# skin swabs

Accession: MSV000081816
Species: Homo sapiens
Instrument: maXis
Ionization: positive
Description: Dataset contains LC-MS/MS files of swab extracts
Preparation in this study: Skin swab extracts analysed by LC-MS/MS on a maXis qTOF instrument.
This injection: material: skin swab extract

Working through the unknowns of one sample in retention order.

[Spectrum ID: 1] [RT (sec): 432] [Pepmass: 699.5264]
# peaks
133.088,22 <C6H13O3+>
175.136,15
221.140,25 <C10H21O5+>
271.263,14 <C17H35O2+>
291.742,11
343.223,12 <C22H31O3+>
441.820,12
487.320,12
503.304,100 <C22H47O12+ loss of C14H28>
504.304,31
505.304,23
633.477,13
697.449,26
699.528,15 <C36H75O12+ precursor>
END
Best ion formula, uncertain: C36H75O12+. Another ion of the same compound would help confirm this.

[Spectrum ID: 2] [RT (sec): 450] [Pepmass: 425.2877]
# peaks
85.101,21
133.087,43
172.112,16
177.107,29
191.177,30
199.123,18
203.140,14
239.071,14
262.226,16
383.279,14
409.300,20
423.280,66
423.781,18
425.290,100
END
Best ion formula, uncertain: C22H42NaO6+. Another ion of the same compound would help confirm this.

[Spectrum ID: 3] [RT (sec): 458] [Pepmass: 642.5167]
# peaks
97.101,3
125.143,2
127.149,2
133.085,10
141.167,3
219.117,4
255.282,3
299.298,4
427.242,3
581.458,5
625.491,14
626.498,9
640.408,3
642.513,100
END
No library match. Ranked ion formulas (unconfirmed): C39H68N3O4+, score 0.17. Losses from the precursor: NH3 to 625.491. By mass alone: 127.149 C9H19+, 97.101 C7H13+.

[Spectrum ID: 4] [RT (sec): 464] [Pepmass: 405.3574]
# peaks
85.099,10
89.045,8
89.060,13
107.075,8
133.085,33
152.967,9
155.180,7 <C11H23+>
169.191,7
177.120,6
195.122,86 <C8H19O5+>
196.124,16
208.058,6
403.354,9
405.359,100 <C23H49O5+ precursor>
END
C23H49O5+; most likely C23H48O5 as [M+H]+. No structure assigned.
Candidates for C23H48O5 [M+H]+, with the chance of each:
2-[2-[2-(2-pentadecoxyethoxy)ethoxy]ethoxy]ethanol, CCCCCCCCCCCCCCCOCCOCCOCCOCCO 0.45
1-[2-[2-[2-(2-pentoxyethoxy)ethoxy]ethoxy]ethoxy]decane, CCCCCCCCCCOCCOCCOCCOCCOCCCCC 0.04
2-[2-[2-(4-tridecoxybutoxy)ethoxy]ethoxy]ethanol, CCCCCCCCCCCCCOCCCCOCCOCCOCCO 0.03
none of these 0.48

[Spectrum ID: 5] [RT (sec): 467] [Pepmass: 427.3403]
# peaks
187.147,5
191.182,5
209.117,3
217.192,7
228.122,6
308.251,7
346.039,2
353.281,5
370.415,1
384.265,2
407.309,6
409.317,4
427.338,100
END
Best ion formula, uncertain: C23H48NaO5+. Another ion of the same compound would help confirm this.

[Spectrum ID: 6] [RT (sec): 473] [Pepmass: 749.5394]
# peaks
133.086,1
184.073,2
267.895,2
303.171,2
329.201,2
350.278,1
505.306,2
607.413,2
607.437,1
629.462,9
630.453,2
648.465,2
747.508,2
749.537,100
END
Best ion formula, uncertain: C38H78NaO12+. Another ion of the same compound would help confirm this.

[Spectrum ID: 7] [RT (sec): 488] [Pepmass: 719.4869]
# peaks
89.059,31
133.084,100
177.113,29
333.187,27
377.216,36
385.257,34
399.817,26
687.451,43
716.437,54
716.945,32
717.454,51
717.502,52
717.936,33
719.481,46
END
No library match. Formula: undetermined. By mass alone: 89.059 C4H9O2+.

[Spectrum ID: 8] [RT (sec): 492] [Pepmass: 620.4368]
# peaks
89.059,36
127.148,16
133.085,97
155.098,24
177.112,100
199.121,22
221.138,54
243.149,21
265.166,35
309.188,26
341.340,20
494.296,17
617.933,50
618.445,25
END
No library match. Formula: undetermined. By mass alone: 127.148 C9H19+, 89.059 C4H9O2+.

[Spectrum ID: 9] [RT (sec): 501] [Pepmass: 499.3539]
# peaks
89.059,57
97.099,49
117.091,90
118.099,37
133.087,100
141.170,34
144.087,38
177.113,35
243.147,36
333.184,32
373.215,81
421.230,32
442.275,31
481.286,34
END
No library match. Formula: undetermined. By mass alone: 118.099 C4H12N3O+, 89.059 C4H9O2+.

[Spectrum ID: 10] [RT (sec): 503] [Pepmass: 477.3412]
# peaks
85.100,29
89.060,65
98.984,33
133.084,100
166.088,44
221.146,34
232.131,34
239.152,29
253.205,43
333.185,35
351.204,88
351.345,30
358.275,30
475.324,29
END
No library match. Formula: undetermined. By mass alone: 89.060 C4H9O2+, 85.100 C6H13+.

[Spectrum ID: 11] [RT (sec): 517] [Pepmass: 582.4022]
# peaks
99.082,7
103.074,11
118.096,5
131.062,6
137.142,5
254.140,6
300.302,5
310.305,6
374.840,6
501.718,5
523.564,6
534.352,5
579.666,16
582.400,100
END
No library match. Formula: undetermined. By mass alone: 118.096 C4H12N3O+.

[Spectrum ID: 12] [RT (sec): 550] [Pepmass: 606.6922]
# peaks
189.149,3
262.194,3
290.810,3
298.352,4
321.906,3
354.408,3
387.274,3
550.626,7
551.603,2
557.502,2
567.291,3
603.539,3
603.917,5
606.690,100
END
Best ion formula, uncertain: C42H88N+. A better scan would help confirm this.

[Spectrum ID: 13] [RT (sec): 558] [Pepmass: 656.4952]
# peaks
115.111,49 <C7H15O+>
117.089,28 <C6H13O2+>
173.153,100 <C10H21O2+>
174.156,24
175.132,14 <C9H19O3+>
214.154,45
228.123,21 <C11H18NO4+>
231.194,21 <C13H27O3+>
233.173,22 <C12H25O4+>
243.175,29 <C17H23O+>
272.196,16
301.214,16 <C20H29O2+>
429.277,12
487.326,17
END
Best ion formula, uncertain: C33H70NO11+. A better scan would help confirm this.

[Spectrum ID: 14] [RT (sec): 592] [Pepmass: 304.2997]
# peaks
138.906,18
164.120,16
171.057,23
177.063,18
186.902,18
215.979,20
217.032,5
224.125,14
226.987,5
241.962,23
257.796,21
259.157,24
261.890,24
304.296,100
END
Ion formula C21H38N+; adduct and structure open. A better scan would help confirm this. Some main peaks are unassigned, so the spectrum may be mixed.
